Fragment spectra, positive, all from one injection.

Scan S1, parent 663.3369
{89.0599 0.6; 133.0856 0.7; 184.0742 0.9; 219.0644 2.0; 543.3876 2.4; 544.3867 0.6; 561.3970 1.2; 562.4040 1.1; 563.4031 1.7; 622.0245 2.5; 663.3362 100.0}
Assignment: Small ions: 133.0856 C6H13O3+, 89.0599 C4H9O2+. Commonly read as 133.0856 (polyethylene glycol unit), 89.0599 (polyethylene glycol unit), though other structures fit. No confident formula. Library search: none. Eluted at 7.3 min.

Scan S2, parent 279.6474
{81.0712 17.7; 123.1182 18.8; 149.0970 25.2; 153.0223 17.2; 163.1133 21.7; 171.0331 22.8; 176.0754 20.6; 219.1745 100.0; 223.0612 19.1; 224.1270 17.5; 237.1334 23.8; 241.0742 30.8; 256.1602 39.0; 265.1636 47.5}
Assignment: No confident formula. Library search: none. Eluted at 6.7 min.

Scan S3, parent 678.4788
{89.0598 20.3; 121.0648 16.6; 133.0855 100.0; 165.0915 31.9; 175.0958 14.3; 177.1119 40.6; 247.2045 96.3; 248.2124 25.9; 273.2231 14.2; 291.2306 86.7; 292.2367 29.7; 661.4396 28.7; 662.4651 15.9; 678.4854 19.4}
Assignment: [M+NH4]+ of C35H64O11; a weak lead is CCCCCCCCCc1ccc(OCCOCCOCCOCCOCCOCCOCCOCCOCCOCCO)cc1 or something close to it. Eluted at 7.6 min.
Ranked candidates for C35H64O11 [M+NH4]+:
  CCCCCCCCCc1ccc(OCCOCCOCCOCCOCCOCCOCCOCCOCCOCCO)cc1 0.27
  CCCCCCC(C)(C)c1ccc(OCCOCCOCCOCCOCCOCCOCCOCCOCCOCCO)cc1 0.16
  CC(C)CC(C)CC(C)c1ccc(OCCOCCOCCOCCOCCOCCOCCOCCOCCOCCO)cc1 0.04
  not listed 0.53
Peak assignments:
  89.0598 C4H9O2+
  121.0648 C8H9O+
  133.0855 C6H13O3+
  165.0915 C10H13O2+
  175.0958 C8H15O4+
  177.1119 C8H17O4+
  247.2045 C17H27O+
  248.2124 C17H28O+•
  291.2306 C19H31O2+
  678.4854 C35H68NO11+ (precursor)

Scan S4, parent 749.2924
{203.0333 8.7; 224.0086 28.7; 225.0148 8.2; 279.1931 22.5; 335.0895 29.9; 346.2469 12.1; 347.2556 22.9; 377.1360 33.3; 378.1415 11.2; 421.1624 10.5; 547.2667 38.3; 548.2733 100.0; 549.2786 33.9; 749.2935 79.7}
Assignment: Likely formula C42H46O11 ([M+Na]+, ion C42H46NaO11+). Class: Coumarins and derivatives. Eluted at 7.9 min.
Ranked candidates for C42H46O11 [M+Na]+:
  Paradisin A, CC(=CCOc1c2ccoc2cc2oc(=O)ccc12)CCC(OC(C)(C)C(O)CCC(C)=CCOc1c2ccoc2cc2oc(=O)ccc12)C(C)(C)O 0.45
  CC(=CCOc1c2c(cc3occc13)OC1(C=C2)OC(CCC(C)=CCOc2c3ccoc3cc3oc(=O)ccc23)C(C)(C)O1)CCC(O)C(C)(C)O 0.12
  CC(=CCOc1c2c(cc3ccoc13)OC1(C=C2)OC(CCC(C)=CCOc2c3ccoc3cc3oc(=O)ccc23)C(C)(C)O1)CCC(O)C(C)(C)O 0.04
  not listed 0.39
Peak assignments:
  203.0333 C11H7O4+
  279.1931 C15H28NaO3+
  335.0895 C18H16NaO5+
  377.1360 C21H22NaO5+
  421.1624 C23H26NaO6+
  749.2935 C42H46NaO11+ (precursor)

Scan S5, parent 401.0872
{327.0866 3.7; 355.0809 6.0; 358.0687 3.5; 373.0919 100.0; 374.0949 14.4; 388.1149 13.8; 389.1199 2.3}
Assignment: Tentative composition C20H17O9+. Another ion of the same compound would help confirm this. Eluted at 5.7 min.
Peak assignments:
  355.0809 C19H15O7+ (CH2O2 lost)
  373.0919 C19H17O8+ (CO lost)

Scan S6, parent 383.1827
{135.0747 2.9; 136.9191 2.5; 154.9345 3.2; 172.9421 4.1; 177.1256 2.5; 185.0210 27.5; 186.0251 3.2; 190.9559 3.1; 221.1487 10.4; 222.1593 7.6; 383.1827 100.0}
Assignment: Likely formula C21H28O5 ([M+Na]+, ion C21H28NaO5+). Class: Coumarins and derivatives. Another ion of the same compound would help confirm this. Eluted at 6.4 min.
Peak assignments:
  177.1256 C10H18NaO+
  185.0210 C9H6NaO3+ (C12H22O2 lost)
  383.1827 C21H28NaO5+ (precursor)

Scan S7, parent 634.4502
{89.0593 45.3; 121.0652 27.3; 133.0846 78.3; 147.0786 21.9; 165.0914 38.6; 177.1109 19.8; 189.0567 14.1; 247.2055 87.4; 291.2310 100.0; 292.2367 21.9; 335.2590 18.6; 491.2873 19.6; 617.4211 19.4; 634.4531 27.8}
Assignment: Tentatively Nonoxynol-9, CCCCCCCCCc1ccc(OCCOCCOCCOCCOCCOCCOCCOCCOCCO)cc1 (C33H60O10, [M+NH4]+). Class: Phenol ethers. Eluted at 7.6 min.
Ranked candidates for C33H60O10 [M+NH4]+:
  Nonoxynol-9, CCCCCCCCCc1ccc(OCCOCCOCCOCCOCCOCCOCCOCCOCCO)cc1 0.52
  CCC(C)CCC(CC)c1ccc(OCCOCCOCCOCCOCCOCCOCCOCCOCCO)cc1 0.07
  CCC(C)CC(C)(CC)c1ccc(OCCOCCOCCOCCOCCOCCOCCOCCOCCO)cc1 0.06
  CCCCCCC(C)(C)c1ccc(OCCOCCOCCOCCOCCOCCOCCOCCOCCO)cc1 0.05
  not listed 0.30
Peak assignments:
  89.0593 C4H9O2+
  121.0652 C8H9O+
  165.0914 C10H13O2+
  247.2055 C17H27O+
  291.2310 C19H31O2+
  634.4531 C33H64NO10+ (precursor)

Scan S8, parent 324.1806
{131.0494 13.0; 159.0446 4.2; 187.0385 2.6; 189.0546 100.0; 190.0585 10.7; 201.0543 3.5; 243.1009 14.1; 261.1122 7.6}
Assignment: The ion is C17H26NO5+. Much of the strong signal is not assigned to this ion. Eluted at 5.4 min.

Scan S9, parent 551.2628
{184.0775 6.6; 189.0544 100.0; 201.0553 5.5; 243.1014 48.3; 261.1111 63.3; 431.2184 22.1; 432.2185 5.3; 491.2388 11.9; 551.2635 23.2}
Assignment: Tentative composition C30H40NaO8+. Eluted at 6.2 min.
Peak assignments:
  189.0544 C11H9O3+
  201.0553 C12H9O3+
  243.1014 C15H15O3+
  261.1111 C15H17O4+
  431.2184 C26H32NaO4+ (C4H8O4 lost)
  491.2388 C28H36NaO6+ (C2H4O2 lost)
  551.2635 C30H40NaO8+ (precursor)

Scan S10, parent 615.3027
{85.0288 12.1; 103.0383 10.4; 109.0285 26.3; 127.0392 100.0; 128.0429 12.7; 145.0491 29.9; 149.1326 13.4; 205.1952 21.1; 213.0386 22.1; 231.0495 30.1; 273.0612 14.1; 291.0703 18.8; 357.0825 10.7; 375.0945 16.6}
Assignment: Small ions: 149.1326 C11H17+, 127.0392 C6H7O3+, 109.0285 C6H5O2+, 85.0288 C4H5O2+. Candidate ion formulas, none certain: C31H43N4O9+, score 0.10. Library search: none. Eluted at 6.1 min.

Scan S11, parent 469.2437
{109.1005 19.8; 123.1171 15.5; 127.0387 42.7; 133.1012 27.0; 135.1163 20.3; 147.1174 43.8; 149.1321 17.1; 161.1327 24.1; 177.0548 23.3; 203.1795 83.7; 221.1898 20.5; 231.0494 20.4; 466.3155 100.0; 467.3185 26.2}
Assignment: The ion is C24H37O9+. Eluted at 5.4 min.
Peak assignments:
  109.1005 C8H13+
  123.1171 C9H15+
  127.0387 C6H7O3+
  133.1012 C10H13+
  135.1163 C10H15+
  147.1174 C11H15+
  149.1321 C11H17+
  161.1327 C12H17+
  177.0548 C10H9O3+
  203.1795 C15H23+
  221.1898 C15H25O+
  231.0494 C9H11O7+

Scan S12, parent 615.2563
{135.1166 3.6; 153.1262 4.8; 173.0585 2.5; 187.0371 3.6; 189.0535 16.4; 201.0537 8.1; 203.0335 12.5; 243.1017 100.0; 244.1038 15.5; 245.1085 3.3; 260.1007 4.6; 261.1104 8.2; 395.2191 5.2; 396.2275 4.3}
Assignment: Tentative composition C34H40NaO9+. Another ion of the same compound would help confirm this. Eluted at 7.4 min.
Peak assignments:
  189.0535 C11H9O3+
  201.0537 C12H9O3+
  203.0335 C11H7O4+
  243.1017 C15H15O3+
  261.1104 C13H18NaO4+
  395.2191 C23H32NaO4+

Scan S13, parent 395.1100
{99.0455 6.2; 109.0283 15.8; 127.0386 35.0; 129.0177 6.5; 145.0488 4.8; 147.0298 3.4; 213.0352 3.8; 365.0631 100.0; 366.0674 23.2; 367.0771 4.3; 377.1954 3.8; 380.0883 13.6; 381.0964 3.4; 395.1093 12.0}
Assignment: Likely Tangeritin, COc1ccc(-c2cc(=O)c3c(OC)c(OC)c(OC)c(OC)c3o2)cc1 or a close isomer (C20H20O7, [M+Na]+). Class: Flavonoids. Eluted at 6.0 min.
Ranked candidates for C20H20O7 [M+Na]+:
  Tangeritin, COc1ccc(-c2cc(=O)c3c(OC)c(OC)c(OC)c(OC)c3o2)cc1 0.45
  5,6,7,8-tetramethoxy-2-(2-methoxyphenyl)chromen-4-one, COc1ccccc1-c1cc(=O)c2c(OC)c(OC)c(OC)c(OC)c2o1 0.05
  Sinensetin, COc1ccc(-c2cc(=O)c3c(OC)c(OC)c(OC)cc3o2)cc1OC 0.04
  not listed 0.46
Peak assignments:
  109.0283 C6H5O2+
  127.0386 C6H7O3+
  129.0177 C5H5O4+
  145.0488 C6H9O4+
  365.0631 C18H14NaO7+ (C2H6 lost)
  395.1093 C20H20NaO7+ (precursor)

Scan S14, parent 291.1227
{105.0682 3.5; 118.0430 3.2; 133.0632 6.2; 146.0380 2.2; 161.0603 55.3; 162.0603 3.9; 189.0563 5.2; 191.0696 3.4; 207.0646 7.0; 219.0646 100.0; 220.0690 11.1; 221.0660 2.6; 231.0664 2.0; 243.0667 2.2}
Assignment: Likely formula C16H18O5 ([M+H]+, ion C16H19O5+). Class: Coumarins and derivatives. Eluted at 5.7 min.
Ranked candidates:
  Isosibiricin, COc1cc(OC)c2ccc(=O)oc2c1CC(=O)C(C)C as [M+H]+ 0.10
  Sibiricin, COc1cc(OC)c2ccc(=O)oc2c1CC1OC1(C)C as [M+H]+ 0.04
  Isomexoticin, COc1cc(OC)c2ccc(=O)oc2c1CC(O)C(C)(C)O as [M+H-H2O]+ 0.03
  not listed 0.83
Peak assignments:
  161.0603 C10H9O2+ (C6H10O3 lost)
  207.0646 C11H11O4+ (C5H8O lost)
  219.0646 C12H11O4+ (C4H8O lost)

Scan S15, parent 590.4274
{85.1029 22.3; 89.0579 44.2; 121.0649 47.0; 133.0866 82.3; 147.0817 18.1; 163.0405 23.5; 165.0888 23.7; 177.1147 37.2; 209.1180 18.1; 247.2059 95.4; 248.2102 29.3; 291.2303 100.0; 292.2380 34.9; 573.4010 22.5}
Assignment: The ion is C31H60NO9+. A better scan would help confirm this. Eluted at 7.6 min.

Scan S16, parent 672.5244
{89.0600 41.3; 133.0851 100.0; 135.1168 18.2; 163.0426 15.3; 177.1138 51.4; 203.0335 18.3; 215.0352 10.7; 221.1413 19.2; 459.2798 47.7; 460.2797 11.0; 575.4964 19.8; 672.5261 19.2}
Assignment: Small ions: 135.1168 C10H15+, 89.0600 C4H9O2+. Commonly read as 89.0600 (polyethylene glycol unit), though other structures fit. No confident formula. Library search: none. Eluted at 8.4 min.

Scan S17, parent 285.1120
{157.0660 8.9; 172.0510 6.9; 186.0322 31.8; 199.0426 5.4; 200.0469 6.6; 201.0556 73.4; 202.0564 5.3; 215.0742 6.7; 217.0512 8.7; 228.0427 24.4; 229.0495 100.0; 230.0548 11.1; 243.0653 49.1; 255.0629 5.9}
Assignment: Tentative composition C17H17O4+. This spectrum alone may not be enough to confirm it. Eluted at 6.8 min.
Peak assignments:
  229.0495 C13H9O4+ (C4H8 lost)
  243.0653 C14H11O4+ (C3H6 lost)

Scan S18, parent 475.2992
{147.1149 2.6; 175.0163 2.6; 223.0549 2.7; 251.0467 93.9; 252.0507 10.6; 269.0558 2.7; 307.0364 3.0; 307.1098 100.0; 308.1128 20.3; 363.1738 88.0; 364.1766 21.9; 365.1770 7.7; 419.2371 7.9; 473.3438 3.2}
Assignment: Tentative composition C28H44O4P+. A better scan would help confirm this. Eluted at 8.3 min.
Ranked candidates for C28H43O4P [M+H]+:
  CC(C)(C)CC(C)(C)c1ccc(OP(=O)(O)Oc2ccc(C(C)(C)CC(C)(C)C)cc2)cc1 0.09
  bis(2,4-ditert-butylphenyl) hydrogen phosphate, CC(C)(C)c1ccc(OP(=O)(O)Oc2ccc(C(C)(C)C)cc2C(C)(C)C)c(C(C)(C)C)c1 0.04
  bis(4-tert-butylphenyl) 2-ethylhexyl phosphate, CCCCC(CC)COP(=O)(Oc1ccc(C(C)(C)C)cc1)Oc1ccc(C(C)(C)C)cc1 0.03
  2-hexyldecyl diphenyl phosphate, CCCCCCCCC(CCCCCC)COP(=O)(Oc1ccccc1)Oc1ccccc1 0.03
  not listed 0.81
Peak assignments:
  251.0467 C12H12O4P+
  307.1098 C16H20O4P+ (C12H24 lost)

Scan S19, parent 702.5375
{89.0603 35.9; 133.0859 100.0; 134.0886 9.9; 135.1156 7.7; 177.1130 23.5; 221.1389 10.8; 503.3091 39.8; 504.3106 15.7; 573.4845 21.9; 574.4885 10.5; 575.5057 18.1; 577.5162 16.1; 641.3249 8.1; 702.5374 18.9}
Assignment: Small ions: 133.0859 C6H13O3+. Commonly read as 133.0859 (polyethylene glycol unit), though other structures fit. No confident formula. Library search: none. Eluted at 8.1 min.

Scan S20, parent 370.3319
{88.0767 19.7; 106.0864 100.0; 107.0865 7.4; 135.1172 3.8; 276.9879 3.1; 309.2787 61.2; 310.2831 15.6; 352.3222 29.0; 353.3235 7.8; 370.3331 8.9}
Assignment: Probably FA 18:1 amide of diethanolamine, C22H43NO3, as [M+H]+. Eluted at 8.0 min.
Peak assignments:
  106.0864 C4H12NO2+
  309.2787 C20H37O2+ (C2H7NO lost)
  370.3331 C22H44NO3+ (precursor)

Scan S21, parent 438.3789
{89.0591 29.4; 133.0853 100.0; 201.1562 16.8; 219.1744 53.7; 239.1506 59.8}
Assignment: Tentative composition C23H52NO6+. Eluted at 8.2 min.
Peak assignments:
  219.1744 C15H23O+

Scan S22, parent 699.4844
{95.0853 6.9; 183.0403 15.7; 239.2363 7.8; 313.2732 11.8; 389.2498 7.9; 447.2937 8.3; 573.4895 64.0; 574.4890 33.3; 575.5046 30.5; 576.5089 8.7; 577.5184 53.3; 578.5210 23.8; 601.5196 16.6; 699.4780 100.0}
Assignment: Tentative composition C37H71NaO8P+. What was isolated is the M+2 isotope of that ion. Eluted at 9.5 min.

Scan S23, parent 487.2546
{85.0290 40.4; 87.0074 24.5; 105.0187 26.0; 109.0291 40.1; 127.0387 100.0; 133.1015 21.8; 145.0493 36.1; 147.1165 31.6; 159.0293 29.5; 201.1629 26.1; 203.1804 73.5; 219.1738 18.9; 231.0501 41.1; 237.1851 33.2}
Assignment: Likely formula C24H38O10 ([M+H]+, ion C24H39O10+). Eluted at 5.4 min.
Peak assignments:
  85.0290 C4H5O2+
  87.0074 C3H3O3+
  105.0187 C3H5O4+
  109.0291 C6H5O2+
  127.0387 C6H7O3+
  133.1015 C10H13+
  145.0493 C6H9O4+
  147.1165 C11H15+
  159.0293 C6H7O5+
  201.1629 C15H21+
  219.1738 C15H23O+
  231.0501 C9H11O7+
  237.1851 C15H25O2+

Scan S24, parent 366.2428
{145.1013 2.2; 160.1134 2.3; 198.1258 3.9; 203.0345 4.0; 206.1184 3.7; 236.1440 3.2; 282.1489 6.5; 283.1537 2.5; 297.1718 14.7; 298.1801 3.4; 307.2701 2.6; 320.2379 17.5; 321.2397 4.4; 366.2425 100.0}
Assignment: Likely formula C24H31NO2 ([M+H]+, ion C24H32NO2+). Eluted at 5.7 min.
Peak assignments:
  145.1013 C11H13+
  236.1440 C17H18N+ (C7H14O2 lost)
  282.1489 C18H20NO2+ (C6H12 lost)
  297.1718 C19H23NO2+•
  298.1801 C19H24NO2+ (C5H8 lost)
  320.2379 C23H30N+ (CH2O2 lost)
  366.2425 C24H32NO2+ (precursor)

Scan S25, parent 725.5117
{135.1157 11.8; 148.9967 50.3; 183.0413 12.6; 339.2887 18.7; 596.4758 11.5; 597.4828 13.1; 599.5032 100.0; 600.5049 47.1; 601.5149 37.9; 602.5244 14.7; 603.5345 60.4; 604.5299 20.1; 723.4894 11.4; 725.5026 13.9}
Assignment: Likely formula C41H73O8P ([M+H]+, ion C41H74O8P+). Eluted at 9.4 min.
Ranked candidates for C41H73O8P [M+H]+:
  CCCCCC=CCC=CCCCCCCCC(=O)OCC(COP(=O)(O)OCC)OC(=O)CCCCCCCC=CCC=CCCCCC 0.30
  CCC=CCC=CCC=CCCCCCCCCCC(=O)OC(COC(=O)CCCCCCCC=CCCCCCC)COP(=O)(O)OCC 0.09
  not listed 0.61
Peak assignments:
  135.1157 C10H15+
  183.0413 C5H12O5P+
  339.2887 C21H39O3+
  599.5032 C39H67O4+ (C2H7O4P lost)
  602.5244 C39H70O4+•
  603.5345 C39H71O4+ (C2H3O4P lost)
  725.5026 C41H74O8P+ (precursor)

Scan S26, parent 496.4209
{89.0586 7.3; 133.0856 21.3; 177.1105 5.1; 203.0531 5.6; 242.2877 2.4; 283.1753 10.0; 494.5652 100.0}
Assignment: Likely formula C26H54O7 ([M+NH4]+, ion C26H58NO7+). Much of the strong signal is not assigned to this ion. Eluted at 8.5 min.

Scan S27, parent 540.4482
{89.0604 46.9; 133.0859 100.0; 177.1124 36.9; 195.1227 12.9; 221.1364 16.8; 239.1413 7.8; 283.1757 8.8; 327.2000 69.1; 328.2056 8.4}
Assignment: Likely formula C28H58O8 ([M+NH4]+, ion C28H62NO8+). Class: Organooxygen compounds. Eluted at 8.5 min.
Ranked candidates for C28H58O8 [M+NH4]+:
  CCCCCCCCCCCCCCOCCOCCOCCOCCOCCOCCOCCO 0.51
  CCCCCCCCCCCCC(C)OCCOCCOCCOCCOCCOCCOCCO (in silico) 0.03
  not listed 0.46
Peak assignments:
  195.1227 C8H19O5+
  283.1757 C12H27O7+
  327.2000 C14H31O8+

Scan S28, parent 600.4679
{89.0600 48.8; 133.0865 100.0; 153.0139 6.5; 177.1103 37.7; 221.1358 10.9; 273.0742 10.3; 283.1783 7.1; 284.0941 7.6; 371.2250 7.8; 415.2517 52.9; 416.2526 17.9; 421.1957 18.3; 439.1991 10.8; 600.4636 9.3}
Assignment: Likely Polidocanol, CCCCCCCCCCCCOCCOCCOCCOCCOCCOCCOCCOCCOCCO or a close isomer (C30H62O10, [M+NH4]+). Eluted at 7.7 min.

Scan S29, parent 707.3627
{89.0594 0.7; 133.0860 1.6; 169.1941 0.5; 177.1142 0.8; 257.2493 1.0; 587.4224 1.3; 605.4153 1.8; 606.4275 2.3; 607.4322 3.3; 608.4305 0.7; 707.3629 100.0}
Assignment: Small ions: 133.0860 C6H13O3+, 89.0594 C4H9O2+. Commonly read as 133.0860 (polyethylene glycol unit), 89.0594 (polyethylene glycol unit), though other structures fit. No confident formula. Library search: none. Eluted at 7.3 min.

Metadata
Source given for the study: food metagenome
Instrument: maXis
Extract: ethanol
Treatment: raw
Method: dilution 1x
Material: polluted orange inner piece (proximal to pollution on outer skin)
Dataset: GFOP - Food - Plate16 fruit/veg
MassIVE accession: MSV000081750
